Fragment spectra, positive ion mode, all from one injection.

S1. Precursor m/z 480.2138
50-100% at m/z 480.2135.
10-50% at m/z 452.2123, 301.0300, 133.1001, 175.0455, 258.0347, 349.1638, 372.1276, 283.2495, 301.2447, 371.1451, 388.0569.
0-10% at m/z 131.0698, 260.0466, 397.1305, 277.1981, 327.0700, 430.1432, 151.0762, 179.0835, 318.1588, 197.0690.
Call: Best ion formula, uncertain: C26H30N3O6+. A better scan would help confirm this. RT = 275 s

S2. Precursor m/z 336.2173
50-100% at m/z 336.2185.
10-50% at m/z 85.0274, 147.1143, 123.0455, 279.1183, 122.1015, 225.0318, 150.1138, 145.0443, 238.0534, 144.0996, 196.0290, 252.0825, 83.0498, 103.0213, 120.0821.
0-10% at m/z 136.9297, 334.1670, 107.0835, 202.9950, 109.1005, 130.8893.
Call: By mass alone: 109.1005 C8H13+. RT = 276 s

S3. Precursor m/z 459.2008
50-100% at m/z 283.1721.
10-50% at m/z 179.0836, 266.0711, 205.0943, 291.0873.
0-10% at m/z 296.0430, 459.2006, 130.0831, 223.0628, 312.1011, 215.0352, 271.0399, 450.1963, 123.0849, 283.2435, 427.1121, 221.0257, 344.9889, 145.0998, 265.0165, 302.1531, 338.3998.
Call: Best ion formula, uncertain: C25H31O8+. A better scan would help confirm this. Much of the strong signal is not assigned to this ion. RT = 290 s

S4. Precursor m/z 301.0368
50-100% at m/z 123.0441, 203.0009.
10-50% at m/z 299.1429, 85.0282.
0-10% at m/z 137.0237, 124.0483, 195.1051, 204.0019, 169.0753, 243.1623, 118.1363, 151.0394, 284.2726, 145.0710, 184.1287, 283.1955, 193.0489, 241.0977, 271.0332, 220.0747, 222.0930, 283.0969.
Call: By mass alone: 123.0441 C7H7O2+, 85.0282 C4H5O2+. RT = 295 s

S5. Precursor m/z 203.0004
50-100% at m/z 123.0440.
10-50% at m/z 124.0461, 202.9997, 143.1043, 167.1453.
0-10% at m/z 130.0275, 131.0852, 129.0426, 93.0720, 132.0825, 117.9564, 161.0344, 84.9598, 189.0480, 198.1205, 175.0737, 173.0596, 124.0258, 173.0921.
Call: Tentative formulas, best first: C7H7O5S+ 0.15. Losses from the precursor: SO3 to 123.0440. By mass alone: 123.0440 C7H7O2+. RT = 298 s

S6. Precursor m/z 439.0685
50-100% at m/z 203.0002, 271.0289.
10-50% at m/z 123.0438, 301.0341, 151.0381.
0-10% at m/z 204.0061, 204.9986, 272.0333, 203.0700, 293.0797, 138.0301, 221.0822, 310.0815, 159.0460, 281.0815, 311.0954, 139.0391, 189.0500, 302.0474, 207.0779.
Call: By mass alone: 151.0381 C8H7O3+, 123.0438 C7H7O2+. RT = 299 s

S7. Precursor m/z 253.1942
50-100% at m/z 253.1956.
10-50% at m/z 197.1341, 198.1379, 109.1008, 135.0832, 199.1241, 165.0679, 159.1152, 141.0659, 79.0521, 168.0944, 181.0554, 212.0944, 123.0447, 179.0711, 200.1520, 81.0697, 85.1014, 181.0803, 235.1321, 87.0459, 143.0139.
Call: Best ion formula, uncertain: C19H25+. May be an in-source fragment. RT = 302 s

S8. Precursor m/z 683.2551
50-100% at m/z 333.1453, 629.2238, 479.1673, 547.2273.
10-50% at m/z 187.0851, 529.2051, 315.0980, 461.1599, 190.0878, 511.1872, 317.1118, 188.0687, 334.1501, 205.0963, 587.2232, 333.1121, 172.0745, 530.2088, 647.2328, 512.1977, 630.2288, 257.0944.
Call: Losses from the precursor: 2 H2O to 647.2328, 3 H2O to 629.2238. RT = 307 s

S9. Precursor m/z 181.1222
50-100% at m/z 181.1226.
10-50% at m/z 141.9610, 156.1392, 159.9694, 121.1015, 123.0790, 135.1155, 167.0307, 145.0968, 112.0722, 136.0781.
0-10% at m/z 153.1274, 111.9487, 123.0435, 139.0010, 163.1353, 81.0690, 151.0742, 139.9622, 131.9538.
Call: Best ion formula, uncertain: C11H17O2+. RT = 307 s

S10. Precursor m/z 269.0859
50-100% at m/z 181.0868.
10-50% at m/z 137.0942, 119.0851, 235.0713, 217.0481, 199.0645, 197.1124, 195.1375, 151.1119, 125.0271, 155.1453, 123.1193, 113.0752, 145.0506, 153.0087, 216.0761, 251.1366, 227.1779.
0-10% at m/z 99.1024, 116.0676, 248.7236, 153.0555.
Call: By mass alone: 145.0506 C7H5N4+. RT = 312 s

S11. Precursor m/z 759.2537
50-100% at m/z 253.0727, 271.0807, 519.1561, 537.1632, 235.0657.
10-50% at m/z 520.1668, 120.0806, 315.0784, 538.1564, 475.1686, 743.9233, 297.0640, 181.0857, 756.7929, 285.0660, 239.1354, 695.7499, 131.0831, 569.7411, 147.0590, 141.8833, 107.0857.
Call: By mass alone: 120.0806 C8H10N+, 107.0857 C8H11+. Commonly read as 120.0806 (phenylalanine immonium), though other structures fit. RT = 313 s

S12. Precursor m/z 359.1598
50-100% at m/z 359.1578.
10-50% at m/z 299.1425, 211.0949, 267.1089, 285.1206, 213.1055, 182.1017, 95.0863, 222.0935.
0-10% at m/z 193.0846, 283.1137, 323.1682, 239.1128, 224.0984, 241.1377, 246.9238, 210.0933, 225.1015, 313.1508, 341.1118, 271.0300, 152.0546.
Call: Best ion formula, uncertain: C19H23N2O5+. RT = 316 s

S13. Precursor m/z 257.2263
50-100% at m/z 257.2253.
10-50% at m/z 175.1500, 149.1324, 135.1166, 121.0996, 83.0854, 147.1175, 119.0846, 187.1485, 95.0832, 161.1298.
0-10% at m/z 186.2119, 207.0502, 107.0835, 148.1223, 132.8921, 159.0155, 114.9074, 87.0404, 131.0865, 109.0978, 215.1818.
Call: Best ion formula, uncertain: C19H29+. RT = 322 s

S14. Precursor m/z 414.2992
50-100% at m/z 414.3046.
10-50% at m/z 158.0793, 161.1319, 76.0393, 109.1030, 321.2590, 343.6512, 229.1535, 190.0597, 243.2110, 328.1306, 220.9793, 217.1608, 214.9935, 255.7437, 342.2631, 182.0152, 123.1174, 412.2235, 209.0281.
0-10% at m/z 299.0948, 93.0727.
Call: By mass alone: 161.1319 C12H17+, 76.0393 C2H6NO2+. RT = 327 s

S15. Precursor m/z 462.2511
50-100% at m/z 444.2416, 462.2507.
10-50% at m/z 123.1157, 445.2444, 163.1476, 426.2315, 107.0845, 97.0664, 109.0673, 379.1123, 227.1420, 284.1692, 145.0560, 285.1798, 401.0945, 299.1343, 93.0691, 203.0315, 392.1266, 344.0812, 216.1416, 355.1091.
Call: By mass alone: 163.1476 C12H19+, 93.0691 C7H9+. RT = 333 s

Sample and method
Sample origin: Homo sapiens
Acquired on: maXis 4G
Preparation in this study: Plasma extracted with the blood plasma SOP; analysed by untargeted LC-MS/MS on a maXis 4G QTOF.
Clinical group: healthy
Material: blood plasma
Study: Nobel twin study blood plasma
Tags: blood, serum, twins, NAFLD, Cirrhosis
Repository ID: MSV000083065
